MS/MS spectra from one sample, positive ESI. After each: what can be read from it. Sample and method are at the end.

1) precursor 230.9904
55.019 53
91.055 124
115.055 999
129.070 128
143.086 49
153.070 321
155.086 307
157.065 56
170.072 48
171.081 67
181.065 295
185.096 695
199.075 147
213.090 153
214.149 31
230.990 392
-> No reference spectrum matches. No confident formula. Retention time: 0.8 min.

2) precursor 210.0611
72.082 81
74.097 119
87.045 33
97.076 32
100.112 85
101.024 52 C4H5O3+
111.092 38
129.018 551 C5H5O4+
139.003 83
139.123 999
147.029 457 C5H7O5+
157.013 350 C6H5O5+
175.024 280 C6H7O6+
193.035 60 C6H9O7+
-> Tentatively Citric acid, O=C(O)CC(O)(CC(=O)O)C(=O)O (C6H8O7, [M+NH4]+). Retention time: 1.1 min.
Chance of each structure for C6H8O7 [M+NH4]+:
- Citric acid, O=C(O)CC(O)(CC(=O)O)C(=O)O 0.57
- 2-(dioxiran-3-ylmethyl)-2-hydroxybutanedioic acid, O=C(O)CC(O)(CC1OO1)C(=O)O 0.08
- 1-hydroxypropane-1,1,3-tricarboxylic acid, O=C(O)CCC(O)(C(=O)O)C(=O)O 0.05
- 2-[(3R)-3,5,5-trihydroxy-2-oxooxolan-3-yl]acetic acid, O=C(O)CC1(O)CC(O)(O)OC1=O 0.04
- 3,4,5,6-tetrahydroxy-3,4-dihydro-2H-pyran-2-carboxylic acid, O=C(O)C1OC(O)=C(O)C(O)C1O 0.04
- other 0.22

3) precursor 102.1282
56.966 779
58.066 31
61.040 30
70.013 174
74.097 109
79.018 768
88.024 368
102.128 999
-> Best ion formula, uncertain: C6H16N+. This spectrum alone may not be enough to confirm it. Much of the strong signal is not assigned to this ion. Retention time: 0.6 min.

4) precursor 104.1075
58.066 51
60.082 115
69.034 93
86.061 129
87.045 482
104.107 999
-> Ion formula C5H14NO+; adduct and structure open. Retention time: 1.2 min.

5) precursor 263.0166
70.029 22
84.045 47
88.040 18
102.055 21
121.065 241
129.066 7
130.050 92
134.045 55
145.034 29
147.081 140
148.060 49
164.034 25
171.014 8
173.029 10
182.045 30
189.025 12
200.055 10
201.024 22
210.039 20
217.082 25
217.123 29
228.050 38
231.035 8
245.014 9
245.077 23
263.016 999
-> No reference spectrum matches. No confident formula. By mass alone: 130.050 C5H8NO3+, 102.055 C4H8NO2+, 88.040 C3H6NO2+, 84.045 C4H6NO+. Commonly read as 84.045 (glutamate or glutamine fragment), though other structures fit. Retention time: 0.8 min.

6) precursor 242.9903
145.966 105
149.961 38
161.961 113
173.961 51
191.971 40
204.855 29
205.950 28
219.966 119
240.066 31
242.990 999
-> Ion formula C7H8KO7+; adduct and structure open. Another ion of the same compound would help confirm this. Retention time: 1.1 min.

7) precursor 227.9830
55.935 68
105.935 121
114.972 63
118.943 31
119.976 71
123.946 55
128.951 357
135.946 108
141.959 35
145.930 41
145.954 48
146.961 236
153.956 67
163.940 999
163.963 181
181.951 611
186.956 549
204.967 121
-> Reads as inorganic or metal-containing ion. Retention time: 0.7 min.

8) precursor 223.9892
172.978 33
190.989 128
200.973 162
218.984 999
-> Reads as metal adduct ion. Retention time: 0.7 min.

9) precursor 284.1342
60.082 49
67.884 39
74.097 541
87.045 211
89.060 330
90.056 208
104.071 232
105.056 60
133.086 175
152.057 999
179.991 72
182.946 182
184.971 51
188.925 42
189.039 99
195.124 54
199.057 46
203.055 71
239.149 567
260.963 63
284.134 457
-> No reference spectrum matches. No confident formula. Neutral losses: C6H12O6 to 104.071. By mass alone: 133.086 C6H13O3+, 104.071 C4H10NO2+, 89.060 C4H9O2+. Commonly read as 133.086 (polyethylene glycol unit), 89.060 (polyethylene glycol unit), though other structures fit. Retention time: 0.9 min.

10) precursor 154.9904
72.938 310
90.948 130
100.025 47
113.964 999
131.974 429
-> Reads as inorganic or metal-containing ion. Retention time: 1.0 min.

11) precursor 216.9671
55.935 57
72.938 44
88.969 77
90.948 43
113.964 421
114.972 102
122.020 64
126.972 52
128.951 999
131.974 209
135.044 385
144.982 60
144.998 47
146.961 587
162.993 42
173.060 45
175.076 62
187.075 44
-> Reads as inorganic or metal-containing ion. Retention time: 1.0 min.

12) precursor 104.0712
58.066 55 C3H8N+
60.082 596 C3H10N+
69.034 188 C4H5O+
86.061 274 C4H8NO+
87.045 999 C4H7O2+
104.071 74 C4H10NO2+ (precursor)
-> Tentatively gamma-Aminobutyric acid, NCCCC(=O)O (C4H9NO2, [M+H]+). Retention time: 0.8 min.
Chance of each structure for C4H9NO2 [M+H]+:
- gamma-Aminobutyric acid, NCCCC(=O)O 0.58
- 3-Aminobutanoic acid, CC(N)CC(=O)O 0.04
- other 0.38

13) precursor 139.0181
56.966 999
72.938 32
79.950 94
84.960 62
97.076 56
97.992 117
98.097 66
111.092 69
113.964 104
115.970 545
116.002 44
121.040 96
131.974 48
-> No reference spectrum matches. No confident formula. Retention time: 0.7 min.

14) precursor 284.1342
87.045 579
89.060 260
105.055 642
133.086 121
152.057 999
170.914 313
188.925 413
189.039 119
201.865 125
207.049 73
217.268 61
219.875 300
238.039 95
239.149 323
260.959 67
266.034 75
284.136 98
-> Ion formula C10H22NO8+; adduct and structure open. This scan alone may not settle the call. Much of the strong signal is not assigned to this ion. Retention time: 1.2 min.

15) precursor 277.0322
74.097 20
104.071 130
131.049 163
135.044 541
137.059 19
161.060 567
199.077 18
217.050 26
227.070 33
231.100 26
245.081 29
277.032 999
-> Best ion formula, uncertain: C8H14KO8+. Another ion of the same compound would help confirm this. Retention time: 0.8 min.

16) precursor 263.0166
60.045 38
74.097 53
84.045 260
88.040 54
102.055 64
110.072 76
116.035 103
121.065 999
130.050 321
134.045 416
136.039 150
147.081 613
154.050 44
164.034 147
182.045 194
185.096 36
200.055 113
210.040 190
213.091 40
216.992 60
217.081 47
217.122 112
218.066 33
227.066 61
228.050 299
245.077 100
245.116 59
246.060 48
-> Best ion formula, uncertain: C7H12KO8+. Another ion of the same compound would help confirm this. Much of the strong signal is not assigned to this ion. Retention time: 1.1 min.

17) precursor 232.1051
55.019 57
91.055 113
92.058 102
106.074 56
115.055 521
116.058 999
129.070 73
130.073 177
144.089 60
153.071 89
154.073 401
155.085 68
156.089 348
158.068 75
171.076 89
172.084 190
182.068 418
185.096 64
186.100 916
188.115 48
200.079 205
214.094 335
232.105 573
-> Ion formula C14H15O3+; adduct and structure open. The selected precursor is its M+1 isotope peak. Retention time: 0.7 min.

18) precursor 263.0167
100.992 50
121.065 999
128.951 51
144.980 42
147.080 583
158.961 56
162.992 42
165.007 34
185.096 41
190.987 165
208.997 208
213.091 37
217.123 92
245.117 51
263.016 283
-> Best ion formula, uncertain: C7H12KO8+. Another ion of the same compound would help confirm this. Much of the strong signal is not assigned to this ion. Retention time: 1.0 min.

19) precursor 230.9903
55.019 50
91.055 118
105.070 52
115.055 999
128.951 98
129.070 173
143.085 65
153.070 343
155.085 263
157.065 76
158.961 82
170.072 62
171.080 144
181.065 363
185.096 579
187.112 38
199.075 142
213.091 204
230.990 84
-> Ion formula C6H8KO7+; adduct and structure open. Another ion of the same compound would help confirm this. Much of the strong signal is not assigned to this ion. Retention time: 1.1 min.

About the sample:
Source: Piper auritum
Instrument: Q Exactive
Material: stem
Data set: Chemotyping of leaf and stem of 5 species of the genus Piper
